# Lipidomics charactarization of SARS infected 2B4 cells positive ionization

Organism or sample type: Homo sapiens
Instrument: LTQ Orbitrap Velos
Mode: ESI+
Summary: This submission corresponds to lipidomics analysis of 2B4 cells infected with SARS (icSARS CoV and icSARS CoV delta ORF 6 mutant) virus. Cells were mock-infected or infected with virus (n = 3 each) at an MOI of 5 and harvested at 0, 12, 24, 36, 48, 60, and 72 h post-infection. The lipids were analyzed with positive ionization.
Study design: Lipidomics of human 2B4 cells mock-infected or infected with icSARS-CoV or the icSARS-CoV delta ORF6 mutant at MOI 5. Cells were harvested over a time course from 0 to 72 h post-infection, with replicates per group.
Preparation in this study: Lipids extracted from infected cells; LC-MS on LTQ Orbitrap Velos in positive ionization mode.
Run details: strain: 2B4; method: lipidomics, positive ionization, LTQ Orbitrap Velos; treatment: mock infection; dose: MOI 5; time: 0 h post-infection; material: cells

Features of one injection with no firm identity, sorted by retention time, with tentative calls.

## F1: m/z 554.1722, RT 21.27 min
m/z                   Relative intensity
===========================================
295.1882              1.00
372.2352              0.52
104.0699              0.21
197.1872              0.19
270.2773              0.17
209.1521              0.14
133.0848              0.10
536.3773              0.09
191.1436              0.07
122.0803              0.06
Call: Small ions: 133.0848 C6H13O3+, 122.0803 C4H12NO3+, 104.0699 C4H10NO2+.

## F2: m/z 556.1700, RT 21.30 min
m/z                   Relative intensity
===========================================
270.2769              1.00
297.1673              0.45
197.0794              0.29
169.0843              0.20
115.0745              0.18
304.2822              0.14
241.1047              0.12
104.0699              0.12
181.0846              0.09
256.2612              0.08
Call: Small ions: 115.0745 C6H11O2+, 104.0699 C4H10NO2+.

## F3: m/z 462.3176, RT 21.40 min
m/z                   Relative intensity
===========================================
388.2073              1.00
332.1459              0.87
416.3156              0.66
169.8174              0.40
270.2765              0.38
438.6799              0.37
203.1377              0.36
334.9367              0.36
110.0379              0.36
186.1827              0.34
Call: Ion formula probably C27H44NO5+.

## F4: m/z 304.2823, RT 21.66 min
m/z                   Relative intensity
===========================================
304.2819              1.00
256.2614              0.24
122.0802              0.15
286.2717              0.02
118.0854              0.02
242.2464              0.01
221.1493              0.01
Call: [M+H]+ of C17H37NO3; a weak lead is N,N-bis(2-hydroxyethyl)tridecan-1-amine oxide, CCCCCCCCCCCCC[N+]([O-])(CCO)CCO or something close to it.
Fragment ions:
- 304.2819 = C17H38NO3+ precursor
- 286.2717 = C17H36NO2+ (H2O lost)
- 256.2614 = C16H34NO+ (CH4O2 lost)
- 122.0802 = C4H12NO3+
- 118.0854 = C5H12NO2+
Ranked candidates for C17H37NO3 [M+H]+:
- N,N-bis(2-hydroxyethyl)tridecan-1-amine oxide, CCCCCCCCCCCCC[N+]([O-])(CCO)CCO (0.39)
- something else (0.61)

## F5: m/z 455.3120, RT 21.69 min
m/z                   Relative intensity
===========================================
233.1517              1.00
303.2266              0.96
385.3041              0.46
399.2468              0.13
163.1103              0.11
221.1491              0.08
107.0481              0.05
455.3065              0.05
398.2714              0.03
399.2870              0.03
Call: Small ions: 163.1103 C11H15O+, 107.0481 C7H7O+.

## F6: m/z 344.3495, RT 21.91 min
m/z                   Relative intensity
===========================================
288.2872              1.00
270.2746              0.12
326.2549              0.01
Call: The ion is C21H46NO2+. This scan alone may not settle the call.
Fragment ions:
- 288.2872 = C17H38NO2+ (C4H8 lost)
Ranked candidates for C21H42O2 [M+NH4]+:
- Heneicosanoic acid, CCCCCCCCCCCCCCCCCCCCC(=O)O (0.15)
- something else (0.85)

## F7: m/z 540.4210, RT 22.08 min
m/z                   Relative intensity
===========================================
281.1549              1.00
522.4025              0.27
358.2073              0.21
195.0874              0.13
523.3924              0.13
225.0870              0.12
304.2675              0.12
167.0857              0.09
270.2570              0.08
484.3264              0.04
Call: Ion formula probably C31H58NO6+.

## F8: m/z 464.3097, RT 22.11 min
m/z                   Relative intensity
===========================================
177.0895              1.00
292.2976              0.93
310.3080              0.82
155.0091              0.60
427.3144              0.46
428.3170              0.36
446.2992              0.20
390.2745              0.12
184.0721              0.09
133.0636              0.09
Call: Ion C23H47NO6P+, likely [M+H]+ of C23H46NO6P; structure open.
Fragment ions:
- 446.2992 = C23H45NO5P+ (H2O lost)
- 390.2745 = C20H41NO4P+ (C3H6O2 lost)
- 310.3080 = C20H40NO+
- 292.2976 = C20H38N+
- 184.0721 = C5H15NO4P+
- 177.0895 = C11H13O2+
- 155.0091 = C3H8O5P+
- 133.0636 = C9H9O+
